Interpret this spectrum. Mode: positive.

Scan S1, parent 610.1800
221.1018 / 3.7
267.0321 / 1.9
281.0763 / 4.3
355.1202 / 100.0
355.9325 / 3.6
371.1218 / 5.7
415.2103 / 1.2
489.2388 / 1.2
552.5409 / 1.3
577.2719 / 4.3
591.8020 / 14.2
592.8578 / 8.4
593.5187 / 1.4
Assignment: Reads as siloxane background ion. A better scan would help confirm this. Confidence 0.93. Elutes at 80.7 min.

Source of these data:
Source: Homo sapiens
Instrument: LTQ Orbitrap Velos
Study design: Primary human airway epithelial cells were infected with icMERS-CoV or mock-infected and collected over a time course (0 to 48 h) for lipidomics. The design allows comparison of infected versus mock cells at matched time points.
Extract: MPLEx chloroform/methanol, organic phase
Time: 48 h
Treatment: mock infection
Method: lipidomics, positive mode, LTQ Orbitrap Velos, HSS T3 column
Material: primary human airway epithelial cells
Dataset: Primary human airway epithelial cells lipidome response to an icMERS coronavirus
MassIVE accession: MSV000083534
